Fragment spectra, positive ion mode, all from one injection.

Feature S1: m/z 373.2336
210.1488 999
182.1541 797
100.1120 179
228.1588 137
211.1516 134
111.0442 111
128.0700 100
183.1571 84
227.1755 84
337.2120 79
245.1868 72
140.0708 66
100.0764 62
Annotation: Likely O=C(O)CCCCC(=O)NCCCCCCNC(=O)CCCCC(=O)O (C18H32N2O6, [M+H]+). Estimated probability 0.78. Retention time: 204 s.
Fragment ions: 100.0764: C5H10NO+ | 100.1120: C6H14N+ | 111.0442: C6H7O2+ | 128.0700: C6H10NO2+ | 140.0708: C7H10NO2+ | 182.1541: C11H20NO+ | 210.1488: C12H20NO2+ | 227.1755: C12H23N2O2+ | 228.1588: C12H22NO3+ | 337.2120: C18H29N2O4+ (loss of 2 H2O)
Chance of each structure for C18H32N2O6 [M+H]+: O=C(O)CCCCC(=O)NCCCCCCNC(=O)CCCCC(=O)O 78% | other 22%

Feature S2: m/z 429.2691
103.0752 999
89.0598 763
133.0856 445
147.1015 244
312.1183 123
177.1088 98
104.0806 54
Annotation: Likely nonaethylene glycol monomethyl ether, COCCOCCOCCOCCOCCOCCOCCOCCOCCO (C19H40O10, [M+H]+). Class: Organooxygen compounds. Estimated probability 0.76. Retention time: 207 s.
Fragment ions: 89.0598: C4H9O2+ | 103.0752: C5H11O2+ | 133.0856: C6H13O3+ | 147.1015: C7H15O3+
Chance of each structure for C19H40O10 [M+H]+: nonaethylene glycol monomethyl ether, COCCOCCOCCOCCOCCOCCOCCOCCOCCO 76% | other 24%

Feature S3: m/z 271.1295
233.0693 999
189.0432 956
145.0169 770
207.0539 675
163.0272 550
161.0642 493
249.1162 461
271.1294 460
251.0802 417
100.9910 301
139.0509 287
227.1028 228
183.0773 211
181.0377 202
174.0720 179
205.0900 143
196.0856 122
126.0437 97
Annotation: Reads as calcium adduct ion (CaC9H24N2O3Na+). Estimated probability 0.55. Retention time: 203 s.

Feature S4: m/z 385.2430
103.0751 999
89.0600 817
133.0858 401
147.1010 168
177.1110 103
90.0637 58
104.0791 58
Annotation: [M+H]+ of C17H36O9; best candidate, uncertain: COCCOCCOCCOCCOCCOCCOCCOCCO. Class: Organooxygen compounds. Estimated probability 0.67. Retention time: 200 s.
Fragment ions: 89.0600: C4H9O2+ | 103.0751: C5H11O2+ | 133.0858: C6H13O3+ | 147.1010: C7H15O3+ | 177.1110: C8H17O4+
Chance of each structure for C17H36O9 [M+H]+: COCCOCCOCCOCCOCCOCCOCCOCCO 67% | other 33%

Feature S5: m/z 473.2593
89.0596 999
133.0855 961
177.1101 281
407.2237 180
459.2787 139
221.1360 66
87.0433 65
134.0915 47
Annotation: Ion C20H41O12+, likely [M+H]+ of C20H40O12; structure open. Estimated probability 0.87. Retention time: 199 s.
Fragment ions: 87.0433: C4H7O2+ | 89.0596: C4H9O2+ | 133.0855: C6H13O3+

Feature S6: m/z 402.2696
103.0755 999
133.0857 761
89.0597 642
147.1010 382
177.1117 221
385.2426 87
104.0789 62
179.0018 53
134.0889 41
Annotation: Likely COCCOCCOCCOCCOCCOCCOCCOCCO (C17H36O9, [M+NH4]+). Class: Organooxygen compounds. Estimated probability 0.77. Retention time: 199 s.
Fragment ions: 89.0597: C4H9O2+ | 103.0755: C5H11O2+ | 133.0857: C6H13O3+ | 147.1010: C7H15O3+ | 177.1117: C8H17O4+ | 385.2426: C17H37O9+ (loss of NH3)
Chance of each structure for C17H36O9 [M+NH4]+: COCCOCCOCCOCCOCCOCCOCCOCCO 77% | other 23%

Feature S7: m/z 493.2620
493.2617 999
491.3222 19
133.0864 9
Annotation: The ion is C21H42NaO11+. This ion alone may not settle the call. Retention time: 206 s.

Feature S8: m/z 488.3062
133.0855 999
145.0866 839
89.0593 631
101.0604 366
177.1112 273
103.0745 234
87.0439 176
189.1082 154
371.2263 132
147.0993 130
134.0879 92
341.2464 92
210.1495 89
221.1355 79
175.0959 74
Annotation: [M+NH4]+ of C21H42O11; best candidate, uncertain: CCOC(=O)CCOCCOCCOCCOCCOCCOCCOCCOCCO. Estimated probability 0.63. Retention time: 206 s.
Fragment ions: 87.0439: C4H7O2+ | 89.0593: C4H9O2+ | 101.0604: C5H9O2+ | 103.0745: C5H11O2+ | 133.0855: C6H13O3+ | 145.0866: C7H13O3+ | 175.0959: C8H15O4+ | 177.1112: C8H17O4+ | 210.1495: C12H20NO2+ | 371.2263: C16H35O9+
Chance of each structure for C21H42O11 [M+NH4]+: CCOC(=O)CCOCCOCCOCCOCCOCCOCCOCCOCCO 63% | other 37%

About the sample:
Source given for the study: Marine Sediment
Mass spectrometer: impact
Run details: extract: 50% methanol; material: marine reef sediment; method: C18 RP-UHPLC, positive mode, Bruker maXis Impact
Data set: SEED Sediment Samples Dec 2018
